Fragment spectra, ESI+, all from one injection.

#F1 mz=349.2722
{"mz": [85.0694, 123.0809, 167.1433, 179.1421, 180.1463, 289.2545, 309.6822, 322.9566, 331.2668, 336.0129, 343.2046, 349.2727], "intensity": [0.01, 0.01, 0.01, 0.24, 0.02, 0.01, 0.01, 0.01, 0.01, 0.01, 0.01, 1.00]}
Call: The ion is C22H37O3+. A better scan would help confirm this. Estimated probability 0.94. Retention 8.3 min.
Peak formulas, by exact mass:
  123.0809 = C8H11O+
  179.1421 = C12H19O+
  349.2727 = C22H37O3+ precursor
Possible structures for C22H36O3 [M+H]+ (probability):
  12,15-Epoxy-13,14-dimethyleicosa-10,12,14-trienoic acid, CCCCCc1oc(C=CCCCCCCCCC(=O)O)c(C)c1C: 0.11
  CCCC=Cc1oc(CCCCCCCCCCC(=O)O)c(C)c1C: 0.08
  not listed: 0.81

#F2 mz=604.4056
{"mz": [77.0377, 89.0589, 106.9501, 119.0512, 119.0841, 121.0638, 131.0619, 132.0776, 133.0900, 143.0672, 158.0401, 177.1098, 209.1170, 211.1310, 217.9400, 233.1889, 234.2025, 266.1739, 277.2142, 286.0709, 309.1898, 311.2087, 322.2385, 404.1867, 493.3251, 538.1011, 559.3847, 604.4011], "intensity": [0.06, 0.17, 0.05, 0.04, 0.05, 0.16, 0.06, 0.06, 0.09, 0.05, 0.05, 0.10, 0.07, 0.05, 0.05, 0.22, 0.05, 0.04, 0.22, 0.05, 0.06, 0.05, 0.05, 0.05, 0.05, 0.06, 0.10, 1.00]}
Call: Tentative composition C28H62NO10S+. This spectrum alone may not be enough to confirm it. Estimated probability 0.71. Retention 8.3 min.
Peak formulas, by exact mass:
  77.0377 = C6H5+
  89.0589 = C4H9O2+
  119.0512 = C5H11OS+
  119.0841 = C9H11+
  121.0638 = C8H9O+
  177.1098 = C8H17O4+
  209.1170 = C12H17O3+
  211.1310 = C12H19O3+
  233.1889 = C16H25O+
  266.1739 = C15H24NO3+
  277.2142 = C18H29O2+
  604.4011 = C28H62NO10S+ precursor

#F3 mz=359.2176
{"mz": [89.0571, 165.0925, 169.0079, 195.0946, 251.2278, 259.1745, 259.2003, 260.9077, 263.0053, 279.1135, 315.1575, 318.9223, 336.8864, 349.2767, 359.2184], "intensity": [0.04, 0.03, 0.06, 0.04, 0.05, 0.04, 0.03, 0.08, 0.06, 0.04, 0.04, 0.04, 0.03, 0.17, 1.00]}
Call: Tentative composition C20H32NaO4+. A better scan would help confirm this. Retention 8.3 min.

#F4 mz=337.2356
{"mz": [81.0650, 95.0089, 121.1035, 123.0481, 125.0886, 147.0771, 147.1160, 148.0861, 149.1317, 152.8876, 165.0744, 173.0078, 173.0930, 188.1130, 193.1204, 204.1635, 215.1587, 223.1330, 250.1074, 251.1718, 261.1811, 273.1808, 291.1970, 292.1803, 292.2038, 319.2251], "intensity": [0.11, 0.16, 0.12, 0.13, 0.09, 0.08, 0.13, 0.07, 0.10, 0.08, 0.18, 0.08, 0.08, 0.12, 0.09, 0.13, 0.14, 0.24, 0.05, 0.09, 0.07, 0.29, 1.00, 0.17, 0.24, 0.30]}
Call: Ion C20H33O4+, likely [M+H]+ of C20H32O4; structure open. Estimated probability 0.74. Retention 8.3 min.
Peak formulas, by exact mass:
  147.1160 = C11H15+
  149.1317 = C11H17+
  193.1204 = C12H17O2+
  223.1330 = C13H19O3+
  291.1970 = C18H27O3+ loss of C2H6O
  319.2251 = C20H31O3+ loss of H2O

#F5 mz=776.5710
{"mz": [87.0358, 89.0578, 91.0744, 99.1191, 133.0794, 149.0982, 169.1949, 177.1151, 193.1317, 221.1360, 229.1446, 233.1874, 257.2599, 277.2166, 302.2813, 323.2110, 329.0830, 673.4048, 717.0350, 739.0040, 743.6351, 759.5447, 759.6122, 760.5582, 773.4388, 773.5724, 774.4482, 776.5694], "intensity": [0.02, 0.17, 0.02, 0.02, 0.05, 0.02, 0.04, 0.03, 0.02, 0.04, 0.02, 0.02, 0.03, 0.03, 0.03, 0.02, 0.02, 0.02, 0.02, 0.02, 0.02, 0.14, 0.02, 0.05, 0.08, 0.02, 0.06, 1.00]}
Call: [M+NH4]+ of C38H78O14; a weak lead is CCCCCCCCCCCCOCCOCCOCCOCCOCCOCCOCCOCCOCCOCCOCCOCCOCCO or something close to it. A better scan would help confirm this. Estimated probability 0.64. Retention 8.4 min.
Peak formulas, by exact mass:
  89.0578 = C4H9O2+
  91.0744 = C4H11O2+
  169.1949 = C12H25+
  221.1360 = C10H21O5+
  233.1874 = C16H25O+
  277.2166 = C18H29O2+
  302.2813 = C21H36N+
  759.5447 = C38H79O14+ loss of NH3
  776.5694 = C38H82NO14+ precursor
Possible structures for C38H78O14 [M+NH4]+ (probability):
  CCCCCCCCCCCCOCCOCCOCCOCCOCCOCCOCCOCCOCCOCCOCCOCCOCCO: 0.64
  not listed: 0.36

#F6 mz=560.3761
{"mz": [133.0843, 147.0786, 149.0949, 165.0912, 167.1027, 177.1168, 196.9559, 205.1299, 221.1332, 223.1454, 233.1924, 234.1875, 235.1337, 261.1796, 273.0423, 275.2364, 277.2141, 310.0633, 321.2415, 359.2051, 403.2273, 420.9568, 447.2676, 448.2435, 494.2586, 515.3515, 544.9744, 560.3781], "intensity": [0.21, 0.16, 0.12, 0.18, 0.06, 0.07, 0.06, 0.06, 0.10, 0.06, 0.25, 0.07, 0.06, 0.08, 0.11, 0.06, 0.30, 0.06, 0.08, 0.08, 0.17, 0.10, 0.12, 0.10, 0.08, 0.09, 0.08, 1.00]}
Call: Tentative composition C29H54NO9+. A better scan would help confirm this. Estimated probability 0.87. Retention 8.4 min.
Peak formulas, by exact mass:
  133.0843 = C6H13O3+
  147.0786 = C10H11O+
  149.0949 = C10H13O+
  165.0912 = C10H13O2+
  221.1332 = C17H17+
  223.1454 = C17H19+
  235.1337 = C14H19O3+
  275.2364 = C19H31O+
  277.2141 = C18H29O2+
  321.2415 = C20H33O3+
  359.2051 = C18H31O7+
  403.2273 = C20H35O8+
  515.3515 = C28H51O8+ loss of CH3NO
  560.3781 = C29H54NO9+ precursor

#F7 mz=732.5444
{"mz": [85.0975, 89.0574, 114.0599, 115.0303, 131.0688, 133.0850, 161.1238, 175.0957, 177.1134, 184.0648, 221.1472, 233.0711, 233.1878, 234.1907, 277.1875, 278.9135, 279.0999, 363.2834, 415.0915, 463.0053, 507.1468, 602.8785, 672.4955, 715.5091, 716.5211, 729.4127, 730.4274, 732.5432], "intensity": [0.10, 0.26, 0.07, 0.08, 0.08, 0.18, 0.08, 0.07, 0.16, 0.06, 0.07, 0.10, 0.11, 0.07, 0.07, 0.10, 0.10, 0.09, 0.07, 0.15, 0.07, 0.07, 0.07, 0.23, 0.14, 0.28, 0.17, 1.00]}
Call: Tentative composition C36H78NO13+. A better scan would help confirm this. Retention 8.4 min.

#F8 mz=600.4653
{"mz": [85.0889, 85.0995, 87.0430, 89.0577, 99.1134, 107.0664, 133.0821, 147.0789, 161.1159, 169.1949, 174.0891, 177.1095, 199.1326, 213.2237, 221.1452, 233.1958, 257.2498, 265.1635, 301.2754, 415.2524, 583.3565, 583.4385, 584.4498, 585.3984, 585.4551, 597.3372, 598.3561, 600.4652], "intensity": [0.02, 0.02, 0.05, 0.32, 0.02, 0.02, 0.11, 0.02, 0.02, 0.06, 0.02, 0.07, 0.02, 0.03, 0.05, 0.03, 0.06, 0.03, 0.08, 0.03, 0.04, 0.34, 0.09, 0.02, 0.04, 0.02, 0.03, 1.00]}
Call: The ion is C30H66NO10+. A better scan would help confirm this. Retention 8.4 min.

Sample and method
Species: Citrus sinensis
Instrument: maXis 4G
Material: leaf
Extract: ethanol (100%)
Project: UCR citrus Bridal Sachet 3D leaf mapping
